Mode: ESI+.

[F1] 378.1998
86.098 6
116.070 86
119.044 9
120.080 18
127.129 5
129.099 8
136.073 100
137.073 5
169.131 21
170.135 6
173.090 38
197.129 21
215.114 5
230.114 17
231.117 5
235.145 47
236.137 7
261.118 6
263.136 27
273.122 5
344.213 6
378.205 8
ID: Fragment formulas: 235.145 C13H19N2O2+, 197.129 C10H17N2O2+, 116.070 C5H10NO2+. [M+H]+ of C19H27N3O5; a weak lead is Tyr-Val-Pro, CC(C)C(NC(=O)C(N)Cc1ccc(O)cc1)C(=O)N1CCCC1C(=O)O or something close to it. Class: Carboxylic acids and derivatives. Elutes at 90 s.
Candidates for C19H27N3O5 [M+H]+, with the chance of each: Tyr-Val-Pro, CC(C)C(NC(=O)C(N)Cc1ccc(O)cc1)C(=O)N1CCCC1C(=O)O (65%); Val-Tyr-Pro, CC(C)C(N)C(=O)NC(Cc1ccc(O)cc1)C(=O)N1CCCC1C(=O)O (6%); other (29%)

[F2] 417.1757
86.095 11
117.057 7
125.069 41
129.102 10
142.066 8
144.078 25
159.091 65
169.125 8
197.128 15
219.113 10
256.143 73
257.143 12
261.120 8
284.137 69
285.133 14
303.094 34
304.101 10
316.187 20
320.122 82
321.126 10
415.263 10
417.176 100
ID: Precursor loses C5H8O4 to 285.133. [M+H]+ of C20H24N4O6; probably O=C(O)CC(NC(=O)C(Cc1c[nH]c2ccccc12)NC(=O)C1CCCN1)C(=O)O or a near isomer. Elutes at 92 s.
Candidates for C20H24N4O6 [M+H]+, with the chance of each: O=C(O)CC(NC(=O)C(Cc1c[nH]c2ccccc12)NC(=O)C1CCCN1)C(=O)O (75%); other (25%)

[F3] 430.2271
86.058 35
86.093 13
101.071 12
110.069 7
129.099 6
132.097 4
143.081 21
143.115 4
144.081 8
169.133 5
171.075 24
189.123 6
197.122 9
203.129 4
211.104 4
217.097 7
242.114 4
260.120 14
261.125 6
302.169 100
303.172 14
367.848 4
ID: C18H32N5O7+; most likely C18H31N5O7 as [M+H]+. No structure assigned. Class: Carboxylic acids and derivatives. A better scan would help confirm this. Elutes at 85 s.

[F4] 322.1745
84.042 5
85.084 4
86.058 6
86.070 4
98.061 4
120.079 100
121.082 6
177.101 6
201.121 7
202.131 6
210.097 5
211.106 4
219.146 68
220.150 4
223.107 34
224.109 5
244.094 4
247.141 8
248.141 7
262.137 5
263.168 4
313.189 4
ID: Ion formula C16H24N3O4+; adduct and structure open. A better scan would help confirm this. Elutes at 73 s.

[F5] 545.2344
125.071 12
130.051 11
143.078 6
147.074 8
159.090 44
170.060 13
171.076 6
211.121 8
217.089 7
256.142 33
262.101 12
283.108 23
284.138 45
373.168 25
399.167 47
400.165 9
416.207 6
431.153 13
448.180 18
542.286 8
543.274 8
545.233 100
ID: Tentative composition C25H33N6O8+. A better scan would help confirm this. Elutes at 84 s.
Candidates for C25H32N6O8 [M+H]+, with the chance of each: NC(=O)CCC(NC(=O)C(CC(=O)O)NC(=O)C(Cc1c[nH]c2ccccc12)NC(=O)C1CCCN1)C(=O)O (in silico) (8%); NC(=O)CC(NC(=O)C(CCC(=O)O)NC(=O)C(Cc1c[nH]c2ccccc12)NC(=O)C1CCCN1)C(=O)O (in silico) (3%); other (89%)

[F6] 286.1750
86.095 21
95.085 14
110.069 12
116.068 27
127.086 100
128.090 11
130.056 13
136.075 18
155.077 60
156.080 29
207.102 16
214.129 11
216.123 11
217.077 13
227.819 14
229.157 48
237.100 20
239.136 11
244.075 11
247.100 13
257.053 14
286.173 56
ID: Ion formula C13H24N3O4+; adduct and structure open. A better scan would help confirm this. Elutes at 76 s.

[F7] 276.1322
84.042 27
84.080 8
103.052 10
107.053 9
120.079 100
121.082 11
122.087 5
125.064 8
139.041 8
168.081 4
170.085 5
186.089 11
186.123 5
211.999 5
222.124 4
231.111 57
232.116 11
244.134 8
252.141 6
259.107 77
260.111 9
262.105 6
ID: Precursor loses CH3NO to 231.111. Ion formula C14H18N3O3+; adduct and structure open. A better scan would help confirm this. Elutes at 72 s.

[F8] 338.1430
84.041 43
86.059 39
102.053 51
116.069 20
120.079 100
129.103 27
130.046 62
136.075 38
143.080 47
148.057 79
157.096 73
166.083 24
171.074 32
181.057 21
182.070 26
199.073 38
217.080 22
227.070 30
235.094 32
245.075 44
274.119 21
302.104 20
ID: By mass alone: 129.103 C6H13N2O+, 86.059 C4H8NO+. Formula: undetermined. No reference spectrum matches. Elutes at 72 s.

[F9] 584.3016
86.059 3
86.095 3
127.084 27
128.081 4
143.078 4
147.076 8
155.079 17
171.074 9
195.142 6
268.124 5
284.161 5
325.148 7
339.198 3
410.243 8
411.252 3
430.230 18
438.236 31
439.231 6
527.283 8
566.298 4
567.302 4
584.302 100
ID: Fragments: 527.283 C23H39N6O8+, 268.124 C7H18N5O6+, 147.076 C5H11N2O3+, 128.081 C5H10N3O+, 86.095 C5H12N+, 86.059 C4H8NO+. C25H42N7O9+; most likely C25H41N7O9 as [M+H]+. No structure assigned. Elutes at 88 s.

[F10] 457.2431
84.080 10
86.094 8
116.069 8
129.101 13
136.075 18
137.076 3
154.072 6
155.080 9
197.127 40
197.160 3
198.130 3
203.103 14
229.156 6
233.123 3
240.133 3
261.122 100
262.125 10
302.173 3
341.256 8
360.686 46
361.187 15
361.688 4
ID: Fragments: 261.122 C14H17N2O3+, 197.127 C10H17N2O2+. [M+H]+ of C24H32N4O5; a weak lead is Mabetailiamide, CC(C)C1NC(=O)C2CCCN2C(=O)C(Cc2ccc(O)cc2)NC(=O)C2CCCN2C1=O or something close to it. Class: Carboxylic acids and derivatives. Elutes at 96 s.
Candidates for C24H32N4O5 [M+H]+, with the chance of each: Mabetailiamide, CC(C)C1NC(=O)C2CCCN2C(=O)C(Cc2ccc(O)cc2)NC(=O)C2CCCN2C1=O (53%); other (47%)

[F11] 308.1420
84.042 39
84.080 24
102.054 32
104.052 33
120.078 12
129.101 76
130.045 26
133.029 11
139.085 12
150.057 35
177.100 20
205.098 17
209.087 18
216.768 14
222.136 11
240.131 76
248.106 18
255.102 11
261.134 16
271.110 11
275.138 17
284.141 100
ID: By mass alone: 102.054 C4H8NO2+, 84.080 C5H10N+. Formula: undetermined. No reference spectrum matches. Elutes at 90 s.

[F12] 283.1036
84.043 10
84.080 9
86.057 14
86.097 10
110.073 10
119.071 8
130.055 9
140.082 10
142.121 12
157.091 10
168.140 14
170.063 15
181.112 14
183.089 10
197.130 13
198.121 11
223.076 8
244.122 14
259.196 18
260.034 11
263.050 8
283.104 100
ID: Tentative composition C14H16N2NaO3+. Another ion of the same compound would help confirm this. Elutes at 91 s.

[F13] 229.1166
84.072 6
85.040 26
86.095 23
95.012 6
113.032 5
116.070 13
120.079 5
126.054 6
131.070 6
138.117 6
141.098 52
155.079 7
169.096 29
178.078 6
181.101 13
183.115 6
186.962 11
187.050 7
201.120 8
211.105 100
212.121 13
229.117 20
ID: Precursor loses H2O to 211.105, C2H4O2 to 169.096. Ion formula C10H17N2O4+; adduct and structure open. A better scan would help confirm this. Elutes at 71 s.

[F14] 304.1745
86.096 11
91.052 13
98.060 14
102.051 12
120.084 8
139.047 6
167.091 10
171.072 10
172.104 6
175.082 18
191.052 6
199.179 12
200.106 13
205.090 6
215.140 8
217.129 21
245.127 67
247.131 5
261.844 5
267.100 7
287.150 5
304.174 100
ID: [M+H]+ of C15H21N5O2; a weak lead is N=C(N)NCCCC1NC(=O)C(Cc2ccccc2)NC1=O or something close to it. A better scan would help confirm this. Elutes at 71 s.
Candidates for C15H21N5O2 [M+H]+, with the chance of each: N=C(N)NCCCC1NC(=O)C(Cc2ccccc2)NC1=O (51%); other (49%)

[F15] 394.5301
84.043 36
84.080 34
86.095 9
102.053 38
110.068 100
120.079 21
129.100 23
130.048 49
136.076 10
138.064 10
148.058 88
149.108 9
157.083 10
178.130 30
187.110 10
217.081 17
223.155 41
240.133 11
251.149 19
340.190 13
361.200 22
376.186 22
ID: By mass alone: 84.080 C5H10N+. Formula: undetermined. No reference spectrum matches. Elutes at 79 s.

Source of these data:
Species named by the depositors: Homo sapiens
MS platform: maXis
Preparation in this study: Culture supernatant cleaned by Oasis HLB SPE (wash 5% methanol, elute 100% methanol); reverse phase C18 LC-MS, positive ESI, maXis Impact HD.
Material: culture supernatant
Medium: brain heart infusion broth
Extract: SPE, 100% methanol elution
Setting: anaerobic
Strain: Bifidobacterium adolescentis L2-32
Method: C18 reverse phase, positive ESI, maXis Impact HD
Project: HMP cultures full set
MassIVE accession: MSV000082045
